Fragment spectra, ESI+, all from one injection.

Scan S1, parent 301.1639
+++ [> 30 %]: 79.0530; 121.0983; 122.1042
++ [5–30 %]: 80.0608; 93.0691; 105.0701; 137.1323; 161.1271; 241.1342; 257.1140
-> Likely formula C15H24O6 ([M+H]+, ion C15H25O6+). Some main peaks are unassigned, so the spectrum may be mixed. Elutes at 280 s.

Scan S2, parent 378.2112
+++ [> 30 %]: 121.1001 [C9H13+]; 161.1332 [C12H17+]; 239.1653; 301.1635 [C15H25O6+]
++ [5–30 %]: 93.0678; 122.1039; 177.1248; 179.1418 [C12H19O+]; 299.1826; 319.1452
-> Likely formula C17H28O8 ([M+NH4]+, ion C17H32NO8+). A better scan would help confirm this. Elutes at 281 s.

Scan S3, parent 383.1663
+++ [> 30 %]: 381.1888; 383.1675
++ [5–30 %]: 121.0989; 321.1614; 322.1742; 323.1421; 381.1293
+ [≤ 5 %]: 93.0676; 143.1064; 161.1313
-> Best ion formula, uncertain: C17H28NaO8+. A better scan would help confirm this. Elutes at 282 s.

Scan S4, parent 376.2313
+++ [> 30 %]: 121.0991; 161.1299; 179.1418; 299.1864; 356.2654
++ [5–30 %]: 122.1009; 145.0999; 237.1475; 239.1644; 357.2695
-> Composition C18H34NO7+; not identified further. A better scan would help confirm this. Some main peaks are unassigned, so the spectrum may be mixed. Elutes at 282 s.

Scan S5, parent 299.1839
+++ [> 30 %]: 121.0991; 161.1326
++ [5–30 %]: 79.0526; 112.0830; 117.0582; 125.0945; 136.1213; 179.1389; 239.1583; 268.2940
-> Composition C16H27O5+; not identified further. A better scan would help confirm this. Some main peaks are unassigned, so the spectrum may be mixed. Elutes at 283 s.

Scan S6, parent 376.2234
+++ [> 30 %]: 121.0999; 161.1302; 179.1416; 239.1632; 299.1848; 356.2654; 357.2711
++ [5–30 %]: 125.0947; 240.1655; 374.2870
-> Not annotated. Elutes at 283 s.

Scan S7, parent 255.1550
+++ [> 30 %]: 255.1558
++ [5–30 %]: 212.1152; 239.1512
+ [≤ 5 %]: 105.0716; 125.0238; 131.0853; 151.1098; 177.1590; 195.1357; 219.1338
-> Best ion formula, uncertain: C12H24NaO4+. A better scan would help confirm this. Elutes at 287 s.

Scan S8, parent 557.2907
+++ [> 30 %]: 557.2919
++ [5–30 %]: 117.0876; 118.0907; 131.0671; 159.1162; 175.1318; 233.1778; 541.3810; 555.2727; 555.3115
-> Low-mass fragments fit 159.1162 C12H15+. Elutes at 287 s.

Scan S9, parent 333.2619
+++ [> 30 %]: 279.2326 [C18H31O2+]; 297.2430 [C18H33O3+]
++ [5–30 %]: 81.0678; 85.1014 [C6H13+]; 95.0843 [C7H11+]; 109.0989; 113.0975; 123.1154; 261.2210 [C18H29O+]; 331.2098
-> Likely formula C18H36O5 ([M+H]+, ion C18H37O5+). A better scan would help confirm this. Elutes at 288 s.

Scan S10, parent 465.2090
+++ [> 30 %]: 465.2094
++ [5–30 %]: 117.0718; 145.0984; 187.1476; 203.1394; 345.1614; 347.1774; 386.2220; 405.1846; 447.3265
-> Best ion formula, uncertain: C22H34NaO9+. Elutes at 290 s.

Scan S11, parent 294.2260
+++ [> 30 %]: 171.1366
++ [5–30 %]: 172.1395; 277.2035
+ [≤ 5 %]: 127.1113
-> Composition C14H32NO5+; not identified further. Some main peaks are unassigned, so the spectrum may be mixed. Elutes at 291 s.

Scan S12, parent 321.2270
+++ [> 30 %]: 171.1366 [C10H19O2+]
++ [5–30 %]: 172.1403
-> Likely 2-[2-[2-(2-hydroxyethoxy)ethoxy]ethoxy]ethyl octanoate, CCCCCCCC(=O)OCCOCCOCCOCCO (C16H32O6, [M+H]+). A better scan would help confirm this. Elutes at 291 s.
Ranked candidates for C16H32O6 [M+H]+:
- 2-[2-[2-(2-hydroxyethoxy)ethoxy]ethoxy]ethyl octanoate, CCCCCCCC(=O)OCCOCCOCCOCCO: 0.74
- none of these: 0.26

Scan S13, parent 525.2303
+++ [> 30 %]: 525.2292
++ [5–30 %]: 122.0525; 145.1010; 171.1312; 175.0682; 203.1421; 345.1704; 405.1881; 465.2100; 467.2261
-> Best ion formula, uncertain: C24H38NaO11+. A better scan would help confirm this. Elutes at 291 s.

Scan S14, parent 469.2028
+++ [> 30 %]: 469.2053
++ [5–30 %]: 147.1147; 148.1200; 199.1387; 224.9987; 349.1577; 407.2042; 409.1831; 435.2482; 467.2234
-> Best ion formula, uncertain: C21H34NaO10+. A better scan would help confirm this. Elutes at 294 s.

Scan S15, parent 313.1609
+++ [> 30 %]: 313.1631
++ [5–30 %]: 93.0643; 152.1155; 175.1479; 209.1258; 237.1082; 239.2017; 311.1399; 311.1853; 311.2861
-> Best ion formula, uncertain: C14H26NaO6+. A better scan would help confirm this. Elutes at 294 s.

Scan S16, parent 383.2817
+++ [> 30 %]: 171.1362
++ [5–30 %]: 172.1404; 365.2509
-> Candidate ion formulas, none certain: C23H35N4O+, score 0.34; C20H39N4OS+, score 0.10. Elutes at 295 s.

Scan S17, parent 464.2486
+++ [> 30 %]: 147.1157 [C11H15+]; 387.2001 [C19H31O8+]
++ [5–30 %]: 119.0891; 205.1579 [C14H21O+]; 207.1363 [C13H19O2+]; 262.2048; 265.1840; 327.1840; 388.2022; 407.2030
-> Best ion formula, uncertain: C21H38NO10+. A better scan would help confirm this. Elutes at 295 s.

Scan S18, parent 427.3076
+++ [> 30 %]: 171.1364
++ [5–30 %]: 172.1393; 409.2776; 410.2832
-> Candidate ion formulas, none certain: C25H39N4O2+, score 0.30. Elutes at 297 s.

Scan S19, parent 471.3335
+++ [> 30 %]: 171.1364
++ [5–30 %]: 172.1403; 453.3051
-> Candidate ion formulas, none certain: C27H43N4O3+, score 0.23. Elutes at 300 s.

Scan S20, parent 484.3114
+++ [> 30 %]: 171.1365 [C10H19O2+]
++ [5–30 %]: 172.1409; 467.2821 [C22H43O10+]; 484.3094 [C22H46NO10+ precursor]
+ [≤ 5 %]: 87.0425; 449.2684
-> Best ion formula, uncertain: C22H46NO10+. Another ion of the same compound would help confirm this. Elutes at 301 s.

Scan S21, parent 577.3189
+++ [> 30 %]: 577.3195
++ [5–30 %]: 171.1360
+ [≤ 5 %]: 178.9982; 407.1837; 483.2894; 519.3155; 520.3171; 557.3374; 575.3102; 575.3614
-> Best ion formula, uncertain: C26H50NaO12+. Another ion of the same compound would help confirm this. Elutes at 303 s.

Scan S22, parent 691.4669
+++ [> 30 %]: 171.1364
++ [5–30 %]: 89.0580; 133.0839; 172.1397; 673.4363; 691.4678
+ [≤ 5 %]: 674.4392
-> Best ion formula, uncertain: C32H68NO14+. The selected precursor is its M+1 isotope peak. Elutes at 303 s.

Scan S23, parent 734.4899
+++ [> 30 %]: 171.1368 [C10H19O2+]; 734.4913 [C34H72NO15+ precursor]
++ [5–30 %]: 89.0581; 133.0839; 172.1394; 717.4631 [C34H69O15+]
-> Likely CCCCCCCC(=O)OCCOCCOCCOCCOCCOCCOCCOCCOCCOCCOCCOCCOCCO (C34H68O15, [M+NH4]+). Class: Fatty Acyls. Elutes at 303 s.
Ranked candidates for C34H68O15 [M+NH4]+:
- CCCCCCCC(=O)OCCOCCOCCOCCOCCOCCOCCOCCOCCOCCOCCOCCOCCO: 0.74
- CCCCC(CC)C(=O)OCCOCCOCCOCCOCCOCCOCCOCCOCCOCCOCCOCCOCCO: 0.04
- none of these: 0.22

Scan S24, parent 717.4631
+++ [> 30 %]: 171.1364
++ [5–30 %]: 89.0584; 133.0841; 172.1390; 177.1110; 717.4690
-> Best ion formula, uncertain: C34H69O15+. A better scan would help confirm this. Elutes at 304 s.

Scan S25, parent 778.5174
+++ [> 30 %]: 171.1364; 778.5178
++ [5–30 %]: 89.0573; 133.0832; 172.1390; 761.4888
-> Composition C36H76NO16+; not identified further. Another ion of the same compound would help confirm this. Elutes at 304 s.

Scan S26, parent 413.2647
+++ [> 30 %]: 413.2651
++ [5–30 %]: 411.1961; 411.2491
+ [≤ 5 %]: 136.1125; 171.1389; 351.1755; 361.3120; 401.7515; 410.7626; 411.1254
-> Best ion formula, uncertain: C24H38NaO4+. A better scan would help confirm this. Elutes at 308 s.

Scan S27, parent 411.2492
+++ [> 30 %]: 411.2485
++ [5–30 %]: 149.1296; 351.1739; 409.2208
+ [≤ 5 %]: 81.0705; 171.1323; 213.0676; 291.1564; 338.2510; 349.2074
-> Best ion formula, uncertain: C24H36NaO4+. A better scan would help confirm this. Elutes at 311 s.

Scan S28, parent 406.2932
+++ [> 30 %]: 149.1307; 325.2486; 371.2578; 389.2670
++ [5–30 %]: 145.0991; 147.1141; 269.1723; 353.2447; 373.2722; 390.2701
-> Likely formula C24H36O4 ([M+NH4]+, ion C24H40NO4+). Elutes at 311 s.

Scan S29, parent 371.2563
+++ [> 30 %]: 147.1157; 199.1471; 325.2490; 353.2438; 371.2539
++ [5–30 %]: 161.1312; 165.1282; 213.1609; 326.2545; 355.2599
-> Neutral losses: H2O to 353.2438, CH2O2 to 325.2490. Low-mass fragments fit 147.1157 C11H15+. Candidate ion formulas, none certain: C22H36NaO3+, score 0.20. Elutes at 312 s.

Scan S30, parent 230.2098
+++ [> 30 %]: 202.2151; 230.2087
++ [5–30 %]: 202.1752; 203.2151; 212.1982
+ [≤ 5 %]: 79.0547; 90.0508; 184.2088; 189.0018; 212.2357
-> Neutral losses: H2O to 212.1982, CO to 202.2151. Elutes at 313 s.

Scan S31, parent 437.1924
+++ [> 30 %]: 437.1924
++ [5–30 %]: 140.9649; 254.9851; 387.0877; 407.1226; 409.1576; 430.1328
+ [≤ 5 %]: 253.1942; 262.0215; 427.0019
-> Best ion formula, uncertain: C24H30NaO6+. A better scan would help confirm this. Elutes at 313 s.

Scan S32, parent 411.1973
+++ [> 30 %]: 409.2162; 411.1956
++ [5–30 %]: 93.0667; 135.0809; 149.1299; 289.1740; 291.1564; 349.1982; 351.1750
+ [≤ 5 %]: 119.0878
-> Best ion formula, uncertain: C19H32NaO8+. A better scan would help confirm this. Elutes at 314 s.

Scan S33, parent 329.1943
+++ [> 30 %]: 149.1315 [C11H17+]
++ [5–30 %]: 79.0530 [C6H7+]; 81.0686; 93.0678; 107.0825; 121.0989; 150.1345
+ [≤ 5 %]: 190.1698
-> Best ion formula, uncertain: C17H29O6+. A better scan would help confirm this. Elutes at 317 s.

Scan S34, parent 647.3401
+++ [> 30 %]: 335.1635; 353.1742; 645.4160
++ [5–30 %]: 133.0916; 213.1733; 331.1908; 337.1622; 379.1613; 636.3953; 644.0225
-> Best ion formula, uncertain: C35H51O11+. A better scan would help confirm this. Elutes at 317 s.

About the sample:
Source: Homo sapiens
Instrument: maXis
Study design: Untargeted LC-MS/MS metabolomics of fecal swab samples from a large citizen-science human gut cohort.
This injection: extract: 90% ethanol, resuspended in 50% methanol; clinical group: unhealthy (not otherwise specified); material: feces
Title: AmericanGut3K dataset
Accession: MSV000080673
